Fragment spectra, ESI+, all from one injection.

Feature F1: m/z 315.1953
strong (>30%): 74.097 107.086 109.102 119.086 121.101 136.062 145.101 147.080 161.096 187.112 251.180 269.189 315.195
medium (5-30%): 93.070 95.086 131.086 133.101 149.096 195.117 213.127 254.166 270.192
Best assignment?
Likely formula C20H26O3 ([M+H]+, ion C20H27O3+). Confidence 0.84. Eluted at 4.1 min.
Peaks:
93.070: C7H9+
95.086: C7H11+
107.086: C8H11+
109.102: C8H13+
119.086: C9H11+
147.080: C10H11O+
149.096: C10H13O+
161.096: C11H13O+
187.112: C13H15O+
195.117: C15H15+
213.127: C15H17O+
251.180: C19H23+ loss of CH2O2 + H2O
254.166: C18H22O+•
315.195: C20H27O3+ (precursor)

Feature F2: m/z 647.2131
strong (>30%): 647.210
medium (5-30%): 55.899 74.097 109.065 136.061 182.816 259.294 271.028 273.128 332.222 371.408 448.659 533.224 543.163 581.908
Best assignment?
Small ions: 109.065 C7H9O+, 74.097 C4H12N+. No confident formula. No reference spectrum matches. Eluted at 4.0 min.

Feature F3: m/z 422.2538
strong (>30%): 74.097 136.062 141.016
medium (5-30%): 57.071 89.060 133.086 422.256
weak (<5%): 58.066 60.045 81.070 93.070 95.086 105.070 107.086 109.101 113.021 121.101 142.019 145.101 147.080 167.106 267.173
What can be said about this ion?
Tentative composition C23H36NO6+. Another ion of the same compound would help confirm this. Eluted at 4.2 min.

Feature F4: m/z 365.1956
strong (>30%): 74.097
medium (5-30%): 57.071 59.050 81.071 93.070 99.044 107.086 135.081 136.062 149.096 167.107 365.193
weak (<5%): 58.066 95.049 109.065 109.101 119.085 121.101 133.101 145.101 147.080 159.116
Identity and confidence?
Likely formula C20H28O6 ([M+H]+, ion C20H29O6+). Some main peaks are unassigned, so the spectrum may be mixed. Eluted at 4.2 min.

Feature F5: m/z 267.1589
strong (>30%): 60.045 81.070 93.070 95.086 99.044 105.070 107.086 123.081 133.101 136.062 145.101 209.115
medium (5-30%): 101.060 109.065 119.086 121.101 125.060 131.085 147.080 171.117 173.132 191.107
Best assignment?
Likely formula C15H22O4 ([M+H]+, ion C15H23O4+). Confidence 0.90. Eluted at 4.0 min.
Candidates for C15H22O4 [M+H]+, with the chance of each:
CC1=COC2OC3(C)CCC4C(C)CCC1C24OO3: 0.13
not listed: 0.87
Peaks:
81.070: C6H9+
93.070: C7H9+
95.086: C7H11+
99.044: C5H7O2+
101.060: C5H9O2+
105.070: C8H9+
107.086: C8H11+
109.065: C7H9O+
119.086: C9H11+
123.081: C8H11O+
125.060: C7H9O2+
147.080: C10H11O+
191.107: C12H15O2+ loss of C3H8O2

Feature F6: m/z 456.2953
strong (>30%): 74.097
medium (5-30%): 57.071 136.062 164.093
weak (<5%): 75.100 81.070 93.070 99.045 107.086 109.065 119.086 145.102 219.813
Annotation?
Small ions: 164.093 C7H10N5+. No confident formula. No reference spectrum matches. Eluted at 4.0 min.

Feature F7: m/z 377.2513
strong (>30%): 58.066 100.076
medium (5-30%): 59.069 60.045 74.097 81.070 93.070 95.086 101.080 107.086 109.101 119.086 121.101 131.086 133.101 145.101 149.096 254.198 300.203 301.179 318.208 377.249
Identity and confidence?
The ion is C22H34NO4+. The selected precursor is its M+1 isotope peak. Confidence 0.95. Eluted at 4.1 min.

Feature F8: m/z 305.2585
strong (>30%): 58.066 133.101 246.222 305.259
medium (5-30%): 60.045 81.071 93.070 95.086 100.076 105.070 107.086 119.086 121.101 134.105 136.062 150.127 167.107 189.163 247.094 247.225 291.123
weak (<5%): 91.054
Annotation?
Tentative composition C19H33N2O+. Confidence 0.83. Eluted at 4.1 min.
Peaks:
58.066: C3H8N+
60.045: C2H6NO+
81.071: C6H9+
91.054: C7H7+
93.070: C7H9+
95.086: C7H11+
100.076: C5H10NO+
105.070: C8H9+
107.086: C8H11+
119.086: C9H11+
150.127: C10H16N+
189.163: C14H21+
246.222: C17H28N+ loss of C2H5NO
305.259: C19H33N2O+ (precursor)

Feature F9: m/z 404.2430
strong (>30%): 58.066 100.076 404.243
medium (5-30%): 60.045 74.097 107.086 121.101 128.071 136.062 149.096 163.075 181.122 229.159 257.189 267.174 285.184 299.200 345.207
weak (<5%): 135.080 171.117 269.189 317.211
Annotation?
Tentative composition C23H34NO5+. This scan alone may not settle the call. Confidence 0.68. Eluted at 4.1 min.
Peaks:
58.066: C3H8N+
60.045: C2H6NO+
74.097: C4H12N+
100.076: C5H10NO+
107.086: C8H11+
128.071: C6H10NO2+
135.080: C9H11O+
149.096: C10H13O+
163.075: C10H11O2+
181.122: C11H17O2+
229.159: C16H21O+
267.174: C19H23O+
299.200: C20H27O2+
317.211: C20H29O3+ loss of C3H5NO2
345.207: C21H29O4+ loss of C2H5NO
404.243: C23H34NO5+ (precursor)

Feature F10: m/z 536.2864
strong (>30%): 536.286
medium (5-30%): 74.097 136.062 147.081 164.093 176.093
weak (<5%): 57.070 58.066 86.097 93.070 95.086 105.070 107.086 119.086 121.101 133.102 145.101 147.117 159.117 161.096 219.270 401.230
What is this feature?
Small ions: 164.093 C7H10N5+, 161.096 C11H13O+, 119.086 C9H11+, 107.086 C8H11+, 105.070 C8H9+, 95.086 C7H11+, 93.070 C7H9+, 86.097 C5H12N+. No confident formula. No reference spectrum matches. Eluted at 4.1 min.

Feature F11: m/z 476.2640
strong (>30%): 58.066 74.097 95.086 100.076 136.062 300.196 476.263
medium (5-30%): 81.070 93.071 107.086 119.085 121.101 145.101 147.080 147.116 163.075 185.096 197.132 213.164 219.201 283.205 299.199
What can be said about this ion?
Small ions: 147.080 C10H11O+, 107.086 C8H11+, 100.076 C5H10NO+, 95.086 C7H11+, 81.070 C6H9+. No confident formula. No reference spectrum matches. Eluted at 4.1 min.

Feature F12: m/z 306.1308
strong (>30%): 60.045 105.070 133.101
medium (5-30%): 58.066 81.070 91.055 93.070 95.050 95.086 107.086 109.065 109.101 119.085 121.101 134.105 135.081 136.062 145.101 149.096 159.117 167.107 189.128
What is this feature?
Small ions: 149.096 C10H13O+, 135.081 C9H11O+, 119.085 C9H11+, 109.101 C8H13+, 109.065 C7H9O+, 107.086 C8H11+, 105.070 C8H9+, 95.086 C7H11+, 95.050 C6H7O+, 93.070 C7H9+, 91.055 C7H7+, 81.070 C6H9+. No confident formula. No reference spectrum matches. Eluted at 4.2 min.

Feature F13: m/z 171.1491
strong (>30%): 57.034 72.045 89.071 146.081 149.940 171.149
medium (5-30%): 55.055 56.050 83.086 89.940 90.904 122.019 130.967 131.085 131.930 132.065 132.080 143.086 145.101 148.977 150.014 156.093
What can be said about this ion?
Likely formula C9H18N2O ([M+H]+, ion C9H19N2O+). Confidence 0.80. Eluted at 4.1 min.
Peaks:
55.055: C4H7+
56.050: C3H6N+
57.034: C3H5O+
72.045: C3H6NO+ loss of C6H13N
83.086: C6H11+ loss of C3H8N2O
89.071: C3H9N2O+ loss of C6H10
171.149: C9H19N2O+ (precursor)

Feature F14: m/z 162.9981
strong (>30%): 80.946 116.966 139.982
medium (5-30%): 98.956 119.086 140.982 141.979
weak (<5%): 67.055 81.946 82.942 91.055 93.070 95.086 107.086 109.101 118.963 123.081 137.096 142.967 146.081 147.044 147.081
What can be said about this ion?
Likely inorganic or metal-containing ion. Confidence 0.80. Eluted at 4.0 min.

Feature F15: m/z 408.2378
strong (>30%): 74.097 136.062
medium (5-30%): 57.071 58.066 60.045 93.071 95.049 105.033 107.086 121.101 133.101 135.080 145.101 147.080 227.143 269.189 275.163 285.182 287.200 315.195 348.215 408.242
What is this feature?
Tentative composition C22H34NO6+. Confidence 0.79. Eluted at 4.0 min.
Peaks:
57.071: C4H9+
58.066: C3H8N+
60.045: C2H6NO+
74.097: C4H12N+
93.071: C7H9+
95.049: C6H7O+
105.033: C7H5O+
107.086: C8H11+
135.080: C9H11O+
147.080: C10H11O+
227.143: C16H19O+
269.189: C19H25O+
287.200: C19H27O2+
408.242: C22H34NO6+ (precursor)

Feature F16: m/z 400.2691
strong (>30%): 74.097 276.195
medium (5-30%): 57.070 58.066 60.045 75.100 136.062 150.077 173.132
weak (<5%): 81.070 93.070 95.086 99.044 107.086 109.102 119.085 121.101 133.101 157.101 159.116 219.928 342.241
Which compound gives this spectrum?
Tentative composition C21H38NO6+. Confidence 0.83. Eluted at 4.1 min.
Peaks:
57.070: C4H9+
81.070: C6H9+
95.086: C7H11+
150.077: C5H12NO4+

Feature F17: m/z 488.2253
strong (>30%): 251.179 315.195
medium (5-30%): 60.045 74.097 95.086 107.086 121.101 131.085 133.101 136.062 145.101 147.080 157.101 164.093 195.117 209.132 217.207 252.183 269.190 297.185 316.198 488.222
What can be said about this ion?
Small ions: 164.093 C7H10N5+, 147.080 C10H11O+, 107.086 C8H11+, 95.086 C7H11+, 74.097 C4H12N+. No confident formula. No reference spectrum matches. Eluted at 4.1 min.

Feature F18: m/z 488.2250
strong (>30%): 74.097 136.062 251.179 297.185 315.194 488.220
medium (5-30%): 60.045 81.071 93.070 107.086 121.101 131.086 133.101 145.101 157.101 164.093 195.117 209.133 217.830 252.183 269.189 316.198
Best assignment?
Small ions: 164.093 C7H10N5+, 107.086 C8H11+, 93.070 C7H9+, 74.097 C4H12N+. No confident formula. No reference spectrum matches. Eluted at 4.2 min.

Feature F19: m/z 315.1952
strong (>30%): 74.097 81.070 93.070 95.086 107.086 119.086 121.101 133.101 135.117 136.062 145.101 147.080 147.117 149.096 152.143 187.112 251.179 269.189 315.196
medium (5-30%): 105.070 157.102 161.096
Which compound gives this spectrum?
Mass differences fit CH2O2 to 269.189, CH2O2 + H2O to 251.179. Small ions: 161.096 C11H13O+, 152.143 C10H18N+, 149.096 C10H13O+, 147.080 C10H11O+, 119.086 C9H11+, 107.086 C8H11+, 105.070 C8H9+, 95.086 C7H11+, 93.070 C7H9+, 81.070 C6H9+, 74.097 C4H12N+. No confident formula. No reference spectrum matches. Eluted at 4.0 min.

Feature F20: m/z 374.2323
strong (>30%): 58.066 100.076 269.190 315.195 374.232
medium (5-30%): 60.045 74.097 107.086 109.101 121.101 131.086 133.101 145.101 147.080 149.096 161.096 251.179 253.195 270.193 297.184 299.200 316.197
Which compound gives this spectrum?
Tentative composition C22H32NO4+. Confidence 0.75. Eluted at 4.1 min.
Peaks:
58.066: C3H8N+
60.045: C2H6NO+
74.097: C4H12N+
100.076: C5H10NO+
107.086: C8H11+
109.101: C8H13+
147.080: C10H11O+
149.096: C10H13O+
161.096: C11H13O+
251.179: C19H23+
253.195: C19H25+
269.190: C19H25O+
297.184: C20H25O2+ loss of C2H7NO2
299.200: C20H27O2+ loss of C2H5NO2
315.195: C20H27O3+ loss of C2H5NO
374.232: C22H32NO4+ (precursor)

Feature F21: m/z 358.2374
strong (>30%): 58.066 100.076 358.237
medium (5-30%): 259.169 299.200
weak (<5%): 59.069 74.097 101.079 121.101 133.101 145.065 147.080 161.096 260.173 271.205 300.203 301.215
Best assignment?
Tentative composition C22H32NO3+. Confidence 0.77. Eluted at 4.0 min.
Peaks:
58.066: C3H8N+
100.076: C5H10NO+
145.065: C10H9O+
259.169: C17H23O2+ loss of C5H9NO
271.205: C19H27O+ loss of C3H5NO2
299.200: C20H27O2+ loss of C2H5NO
358.237: C22H32NO3+ (precursor)

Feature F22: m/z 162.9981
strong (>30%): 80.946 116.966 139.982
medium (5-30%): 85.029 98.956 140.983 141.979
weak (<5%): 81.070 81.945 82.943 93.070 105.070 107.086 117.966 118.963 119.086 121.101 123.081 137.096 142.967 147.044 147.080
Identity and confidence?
Likely inorganic or metal-containing ion. Confidence 0.80. Eluted at 4.1 min.

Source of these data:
Source given for the study: environmental samples
Acquired on: Q Exactive HF
Preparation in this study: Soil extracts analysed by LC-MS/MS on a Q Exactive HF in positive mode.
Sample: method: positive mode LC-MS/MS, Q Exactive HF; setting: forest; material: forest soil
Title: Tuebingen Forest Soil Meta-Metabolome
